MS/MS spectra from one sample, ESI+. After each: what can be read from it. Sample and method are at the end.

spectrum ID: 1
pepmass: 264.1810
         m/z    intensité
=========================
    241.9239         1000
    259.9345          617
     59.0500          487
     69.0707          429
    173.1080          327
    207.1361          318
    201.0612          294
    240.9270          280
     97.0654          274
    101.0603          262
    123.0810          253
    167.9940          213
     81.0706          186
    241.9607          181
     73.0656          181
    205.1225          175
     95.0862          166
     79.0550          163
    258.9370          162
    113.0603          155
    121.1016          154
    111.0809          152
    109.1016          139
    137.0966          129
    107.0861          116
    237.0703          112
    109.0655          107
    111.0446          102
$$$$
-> Ion formula probably C12H26NO5+. The call may need more than this one scan. RT = 931 s

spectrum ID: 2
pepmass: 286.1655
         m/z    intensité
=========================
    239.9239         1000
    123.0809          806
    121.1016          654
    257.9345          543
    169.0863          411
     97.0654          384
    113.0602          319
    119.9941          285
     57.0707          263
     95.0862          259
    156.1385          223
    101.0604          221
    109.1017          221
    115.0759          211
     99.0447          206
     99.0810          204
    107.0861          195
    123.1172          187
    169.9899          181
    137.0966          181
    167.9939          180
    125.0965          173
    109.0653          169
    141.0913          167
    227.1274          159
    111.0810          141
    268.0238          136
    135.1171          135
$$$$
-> Ion formula probably C14H24NO5+. Estimated probability 0.54. RT = 931 s.
Peak assignments: 57.0707 C4H9+; 95.0862 C7H11+ (loss of C7H13NO5); 97.0654 C6H9O+ (loss of C8H15NO4); 99.0447 C5H7O2+ (loss of C9H17NO3); 99.0810 C6H11O+ (loss of C8H13NO4); 101.0604 C5H9O2+ (loss of C9H15NO3); 107.0861 C8H11+ (loss of C6H13NO5); 109.0653 C7H9O+ (loss of C7H15NO4); 109.1017 C8H13+ (loss of C6H11NO5); 111.0810 C7H11O+ (loss of C7H13NO4); 113.0602 C6H9O2+ (loss of C8H15NO3); 115.0759 C6H11O2+ (loss of C8H13NO3); 119.9941 C2H2NO5+ (loss of C12H22); 121.1016 C9H13+ (loss of C5H11NO5); 123.0809 C8H11O+ (loss of C6H13NO4); 123.1172 C9H15+ (loss of C5H9NO5); 125.0965 C8H13O+ (loss of C6H11NO4); 135.1171 C10H15+ (loss of C4H9NO5); 137.0966 C9H13O+ (loss of C5H11NO4); 141.0913 C8H13O2+ (loss of C6H11NO3); 156.1385 C9H18NO+ (loss of C5H6O4); 169.0863 C9H13O3+ (loss of C5H11NO2)

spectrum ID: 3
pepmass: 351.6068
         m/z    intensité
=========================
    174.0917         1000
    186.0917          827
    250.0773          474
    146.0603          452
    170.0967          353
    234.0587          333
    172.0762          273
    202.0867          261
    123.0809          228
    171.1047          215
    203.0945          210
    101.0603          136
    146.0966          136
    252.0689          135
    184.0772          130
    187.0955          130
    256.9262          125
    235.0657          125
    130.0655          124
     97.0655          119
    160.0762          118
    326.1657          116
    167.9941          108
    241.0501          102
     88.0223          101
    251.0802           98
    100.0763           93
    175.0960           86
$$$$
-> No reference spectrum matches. No confident formula. Low-mass fragments fit 146.0966 C10H12N+, 130.0655 C9H8N+, 123.0809 C8H11O+, 101.0603 C5H9O2+, 100.0763 C5H10NO+, 97.0655 C6H9O+. RT = 931 s

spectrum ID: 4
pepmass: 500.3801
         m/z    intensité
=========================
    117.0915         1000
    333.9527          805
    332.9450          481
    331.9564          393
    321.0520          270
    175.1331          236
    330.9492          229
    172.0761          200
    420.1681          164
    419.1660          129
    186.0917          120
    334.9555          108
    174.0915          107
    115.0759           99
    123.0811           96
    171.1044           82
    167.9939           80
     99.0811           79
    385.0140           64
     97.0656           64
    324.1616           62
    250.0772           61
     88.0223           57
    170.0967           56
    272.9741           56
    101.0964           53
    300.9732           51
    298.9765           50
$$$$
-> Ion formula probably C24H54NO9+. Some main peaks are unassigned, so the spectrum may be mixed. RT = 932 s

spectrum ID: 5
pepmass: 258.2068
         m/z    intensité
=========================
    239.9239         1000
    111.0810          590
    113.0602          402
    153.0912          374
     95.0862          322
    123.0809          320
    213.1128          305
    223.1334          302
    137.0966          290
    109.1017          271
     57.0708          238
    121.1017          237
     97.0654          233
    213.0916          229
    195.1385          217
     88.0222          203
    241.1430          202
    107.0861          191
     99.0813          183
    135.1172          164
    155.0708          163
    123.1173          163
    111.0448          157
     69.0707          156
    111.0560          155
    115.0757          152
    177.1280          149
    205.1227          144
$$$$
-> Ion formula probably C14H28NO3+. Estimated probability 0.79. RT = 932 s.
Peak assignments: 57.0708 C4H9+; 69.0707 C5H9+ (loss of C9H19NO3); 95.0862 C7H11+ (loss of C7H17NO3); 97.0654 C6H9O+ (loss of C8H19NO2); 99.0813 C6H11O+ (loss of C8H17NO2); 107.0861 C8H11+ (loss of C6H17NO3); 109.1017 C8H13+ (loss of C6H15NO3); 111.0448 C6H7O2+ (loss of C8H21NO); 111.0810 C7H11O+ (loss of C7H17NO2); 113.0602 C6H9O2+ (loss of C8H19NO); 115.0757 C6H11O2+ (loss of C8H17NO); 121.1017 C9H13+ (loss of C5H15NO3); 123.0809 C8H11O+ (loss of C6H17NO2); 123.1173 C9H15+ (loss of C5H13NO3); 135.1172 C10H15+ (loss of C4H13NO3); 137.0966 C9H13O+ (loss of C5H15NO2); 177.1280 C12H17O+ (loss of C2H11NO2); 195.1385 C12H19O2+ (loss of C2H9NO)

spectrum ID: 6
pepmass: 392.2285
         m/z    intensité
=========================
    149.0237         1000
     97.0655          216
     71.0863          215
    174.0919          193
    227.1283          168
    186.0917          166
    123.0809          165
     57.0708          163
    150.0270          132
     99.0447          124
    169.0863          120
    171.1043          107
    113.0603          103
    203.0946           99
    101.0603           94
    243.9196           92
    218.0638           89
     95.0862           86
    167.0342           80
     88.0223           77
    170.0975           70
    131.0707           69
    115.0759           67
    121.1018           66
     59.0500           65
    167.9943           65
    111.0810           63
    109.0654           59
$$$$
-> Ion formula probably C18H34NO8+. Estimated probability 0.76. RT = 932 s.
Peak assignments: 57.0708 C4H9+; 59.0500 C3H7O+; 71.0863 C5H11+; 95.0862 C7H11+; 97.0655 C6H9O+; 99.0447 C5H7O2+; 101.0603 C5H9O2+; 109.0654 C7H9O+; 111.0810 C7H11O+; 113.0603 C6H9O2+; 115.0759 C6H11O2+; 121.1018 C9H13+; 123.0809 C8H11O+; 131.0707 C6H11O3+; 149.0237 C8H5O3+; 167.0342 C8H7O4+; 169.0863 C9H13O3+; 186.0917 C12H12NO+; 227.1283 C12H19O4+ (loss of C6H15NO4)

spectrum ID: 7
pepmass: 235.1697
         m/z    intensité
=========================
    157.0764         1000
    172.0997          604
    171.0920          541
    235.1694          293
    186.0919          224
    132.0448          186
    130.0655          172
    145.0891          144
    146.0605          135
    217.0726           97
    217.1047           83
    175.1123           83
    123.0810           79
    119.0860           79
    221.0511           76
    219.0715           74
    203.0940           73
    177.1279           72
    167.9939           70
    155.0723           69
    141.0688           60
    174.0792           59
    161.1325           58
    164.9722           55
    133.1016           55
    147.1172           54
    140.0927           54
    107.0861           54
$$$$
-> Ion formula probably C15H23O2+. Some main peaks are unassigned, so the spectrum may be mixed. RT = 932 s

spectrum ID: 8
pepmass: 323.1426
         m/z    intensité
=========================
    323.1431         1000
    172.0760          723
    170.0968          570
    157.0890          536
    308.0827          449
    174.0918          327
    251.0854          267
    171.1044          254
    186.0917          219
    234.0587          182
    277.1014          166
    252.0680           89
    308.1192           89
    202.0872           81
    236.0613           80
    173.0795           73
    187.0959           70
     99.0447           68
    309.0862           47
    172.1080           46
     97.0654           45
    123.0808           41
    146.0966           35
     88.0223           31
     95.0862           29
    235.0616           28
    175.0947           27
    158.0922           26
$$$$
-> Likely formula C16H22N2O3S ([M+H]+, ion C16H23N2O3S+). Estimated probability 0.72. RT = 933 s.
Peak assignments: 88.0223 C3H6NS+; 95.0862 C7H11+; 97.0654 C6H9O+; 99.0447 C5H7O2+; 123.0808 C8H11O+; 146.0966 C10H12N+ (loss of C6H11NO3S); 157.0890 C11H11N+•; 172.0760 C11H10NO+ (loss of C5H13NO2S); 186.0917 C12H12NO+ (loss of C4H11NO2S); 202.0872 C12H12NO2+ (loss of C4H11NOS); 234.0587 C12H12NO2S+ (loss of C4H11NO); 251.0854 C12H15N2O2S+ (loss of C4H8O); 277.1014 C14H17N2O2S+ (loss of C2H6O); 308.1192 C15H20N2O3S+•; 323.1431 precursor

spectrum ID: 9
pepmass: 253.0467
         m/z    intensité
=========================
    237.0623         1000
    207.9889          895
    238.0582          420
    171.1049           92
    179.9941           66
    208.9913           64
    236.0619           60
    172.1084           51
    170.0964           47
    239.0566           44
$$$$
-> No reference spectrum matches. No confident formula. Mass differences fit C2H7N to 207.9889. RT = 933 s

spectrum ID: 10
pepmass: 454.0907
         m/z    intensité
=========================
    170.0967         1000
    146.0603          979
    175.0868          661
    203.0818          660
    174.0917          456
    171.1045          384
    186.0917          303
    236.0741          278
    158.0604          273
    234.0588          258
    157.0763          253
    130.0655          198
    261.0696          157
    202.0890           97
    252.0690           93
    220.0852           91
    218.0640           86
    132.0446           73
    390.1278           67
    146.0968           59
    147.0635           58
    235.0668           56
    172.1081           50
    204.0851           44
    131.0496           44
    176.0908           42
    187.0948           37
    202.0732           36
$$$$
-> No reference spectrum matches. No confident formula. Low-mass fragments fit 157.0763 C10H9N2+, 146.0968 C10H12N+, 130.0655 C9H8N+. RT = 933 s

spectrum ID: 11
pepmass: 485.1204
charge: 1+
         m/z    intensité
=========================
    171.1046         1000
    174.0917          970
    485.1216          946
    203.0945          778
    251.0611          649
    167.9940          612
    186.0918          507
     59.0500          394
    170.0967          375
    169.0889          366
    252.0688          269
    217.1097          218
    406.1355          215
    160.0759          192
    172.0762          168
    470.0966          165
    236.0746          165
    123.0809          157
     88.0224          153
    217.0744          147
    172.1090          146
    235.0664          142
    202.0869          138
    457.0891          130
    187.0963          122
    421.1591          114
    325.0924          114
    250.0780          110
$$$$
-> Ion formula probably C24H25N2O5S2+. Estimated probability 0.53. RT = 933 s.
Peak assignments: 59.0500 C3H7O+; 88.0224 C3H6NS+; 123.0809 C8H11O+; 160.0759 C10H10NO+; 169.0889 C12H11N+•; 172.0762 C11H10NO+; 186.0918 C12H12NO+; 202.0869 C12H12NO2+; 203.0945 C12H13NO2+•; 217.0744 C12H11NO3+•; 235.0664 C12H13NO2S+•; 236.0746 C12H14NO2S+; 325.0924 C19H17O3S+ (loss of C5H8N2O2S); 406.1355 C23H22N2O3S+•; 421.1591 C24H25N2O3S+ (loss of O2S); 457.0891 C22H21N2O5S2+ (loss of C2H4); 485.1216 precursor

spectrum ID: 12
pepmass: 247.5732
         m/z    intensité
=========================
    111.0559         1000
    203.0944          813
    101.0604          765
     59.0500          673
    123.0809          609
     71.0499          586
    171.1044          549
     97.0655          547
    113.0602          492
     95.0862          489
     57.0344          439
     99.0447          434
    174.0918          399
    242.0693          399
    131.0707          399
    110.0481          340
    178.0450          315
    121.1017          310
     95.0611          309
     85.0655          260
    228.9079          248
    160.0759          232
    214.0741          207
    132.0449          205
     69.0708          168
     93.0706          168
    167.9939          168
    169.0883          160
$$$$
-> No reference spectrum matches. No confident formula. RT = 933 s

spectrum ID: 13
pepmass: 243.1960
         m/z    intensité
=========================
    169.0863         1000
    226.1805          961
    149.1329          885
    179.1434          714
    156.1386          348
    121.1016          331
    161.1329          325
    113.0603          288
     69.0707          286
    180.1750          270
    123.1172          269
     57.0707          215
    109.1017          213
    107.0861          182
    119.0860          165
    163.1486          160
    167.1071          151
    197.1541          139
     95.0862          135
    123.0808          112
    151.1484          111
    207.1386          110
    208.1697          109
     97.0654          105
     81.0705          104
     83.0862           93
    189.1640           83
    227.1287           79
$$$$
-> Ion formula probably C14H27O3+. Estimated probability 0.52. RT = 934 s.
Peak assignments: 57.0707 C4H9+ (loss of C10H18O3); 69.0707 C5H9+ (loss of C9H18O3); 81.0705 C6H9+ (loss of C8H18O3); 83.0862 C6H11+ (loss of C8H16O3); 95.0862 C7H11+ (loss of C7H16O3); 97.0654 C6H9O+ (loss of C8H18O2); 107.0861 C8H11+ (loss of C6H16O3); 109.1017 C8H13+ (loss of C6H14O3); 113.0603 C6H9O2+ (loss of C8H18O); 119.0860 C9H11+ (loss of C5H16O3); 121.1016 C9H13+ (loss of C5H14O3); 123.0808 C8H11O+ (loss of C6H16O2); 123.1172 C9H15+ (loss of C5H12O3); 149.1329 C11H17+ (loss of C3H10O3); 151.1484 C11H19+ (loss of C3H8O3); 161.1329 C12H17+ (loss of C2H10O3); 163.1486 C12H19+ (loss of C2H8O3); 179.1434 C12H19O+ (loss of C2H8O2); 189.1640 C14H21+ (loss of 3 H2O); 197.1541 C12H21O2+ (loss of C2H6O)
Chance of each structure for C14H26O3 [M+H]+: ethyl (E,2S,6R,8S)-8-hydroxy-2,4,6-trimethylnon-4-enoate, CCOC(=O)C(C)CC(C)=CC(C)CC(C)O (0.13); not listed (0.87)

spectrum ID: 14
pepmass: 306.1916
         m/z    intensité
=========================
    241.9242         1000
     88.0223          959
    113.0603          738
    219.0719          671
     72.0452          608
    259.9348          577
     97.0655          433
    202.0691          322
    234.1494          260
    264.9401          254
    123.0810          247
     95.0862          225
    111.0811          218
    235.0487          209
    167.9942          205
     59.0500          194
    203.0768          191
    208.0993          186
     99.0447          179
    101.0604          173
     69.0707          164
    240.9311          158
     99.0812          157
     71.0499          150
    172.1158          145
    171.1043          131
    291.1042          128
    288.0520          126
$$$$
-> Ion formula probably C14H28NO6+. The call may need more than this one scan. RT = 934 s

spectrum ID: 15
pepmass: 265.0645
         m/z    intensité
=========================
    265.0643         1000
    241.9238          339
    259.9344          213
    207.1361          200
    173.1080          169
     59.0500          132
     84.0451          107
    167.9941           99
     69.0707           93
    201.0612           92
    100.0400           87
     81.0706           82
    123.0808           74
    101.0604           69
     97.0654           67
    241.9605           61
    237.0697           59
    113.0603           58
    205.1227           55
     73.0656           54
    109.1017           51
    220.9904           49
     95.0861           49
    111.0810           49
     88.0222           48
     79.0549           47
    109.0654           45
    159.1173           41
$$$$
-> Ion formula probably C12H13N2O3S+. The call may need more than this one scan. RT = 934 s

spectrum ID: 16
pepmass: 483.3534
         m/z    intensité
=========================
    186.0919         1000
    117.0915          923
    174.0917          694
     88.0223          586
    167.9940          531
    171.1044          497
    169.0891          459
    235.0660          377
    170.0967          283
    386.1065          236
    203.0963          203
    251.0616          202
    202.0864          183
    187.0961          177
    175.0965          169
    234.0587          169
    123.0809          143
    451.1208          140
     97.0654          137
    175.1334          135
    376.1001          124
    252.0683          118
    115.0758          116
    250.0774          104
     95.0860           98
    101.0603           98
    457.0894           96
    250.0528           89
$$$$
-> Ion formula probably C24H51O9+. This ion alone may not settle the call. Some main peaks are unassigned, so the spectrum may be mixed. RT = 934 s

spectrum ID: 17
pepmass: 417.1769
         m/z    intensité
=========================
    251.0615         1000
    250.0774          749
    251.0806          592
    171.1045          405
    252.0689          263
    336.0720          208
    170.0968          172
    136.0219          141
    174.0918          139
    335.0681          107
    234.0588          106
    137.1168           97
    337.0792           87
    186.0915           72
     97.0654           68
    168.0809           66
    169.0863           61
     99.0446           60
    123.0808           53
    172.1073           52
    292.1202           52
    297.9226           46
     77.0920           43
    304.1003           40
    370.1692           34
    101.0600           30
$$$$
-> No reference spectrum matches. No confident formula. Low-mass fragments fit 123.0808 C8H11O+, 99.0446 C5H7O2+, 97.0654 C6H9O+. RT = 934 s

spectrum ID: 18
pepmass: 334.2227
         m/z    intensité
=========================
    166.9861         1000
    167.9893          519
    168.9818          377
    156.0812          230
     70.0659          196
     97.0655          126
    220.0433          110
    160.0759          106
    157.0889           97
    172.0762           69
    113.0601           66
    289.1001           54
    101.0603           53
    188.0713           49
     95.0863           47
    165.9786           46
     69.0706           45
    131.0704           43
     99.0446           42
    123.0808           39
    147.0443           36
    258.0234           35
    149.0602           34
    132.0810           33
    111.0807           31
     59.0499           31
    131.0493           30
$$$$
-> Ion formula probably C16H32NO6+. The call may need more than this one scan. RT = 934 s

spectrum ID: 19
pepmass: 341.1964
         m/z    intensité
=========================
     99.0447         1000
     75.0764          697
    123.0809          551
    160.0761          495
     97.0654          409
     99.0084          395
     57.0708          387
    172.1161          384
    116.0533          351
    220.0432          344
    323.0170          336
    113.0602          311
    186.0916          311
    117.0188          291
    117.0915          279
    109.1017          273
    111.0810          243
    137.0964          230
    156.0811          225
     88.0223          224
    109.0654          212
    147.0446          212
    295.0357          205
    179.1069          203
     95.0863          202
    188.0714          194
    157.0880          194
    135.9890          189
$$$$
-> Ion formula probably C18H29O6+. This ion alone may not settle the call. Estimated probability 0.77. RT = 935 s.
Peak assignments: 57.0708 C4H9+; 95.0863 C7H11+; 97.0654 C6H9O+; 99.0084 C4H3O3+; 99.0447 C5H7O2+; 109.0654 C7H9O+; 109.1017 C8H13+; 111.0810 C7H11O+; 113.0602 C6H9O2+; 117.0188 C4H5O4+; 117.0915 C6H13O2+; 123.0809 C8H11O+; 137.0964 C9H13O+; 147.0446 C9H7O2+ (loss of C9H22O4); 179.1069 C11H15O2+ (loss of C7H14O4)

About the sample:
Source given for the study: environmental samples
Study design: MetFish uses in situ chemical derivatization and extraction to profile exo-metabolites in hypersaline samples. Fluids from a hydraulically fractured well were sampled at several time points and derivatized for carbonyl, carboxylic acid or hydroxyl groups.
Material: fracking fluid
Method: amino acid targeted analysis
Data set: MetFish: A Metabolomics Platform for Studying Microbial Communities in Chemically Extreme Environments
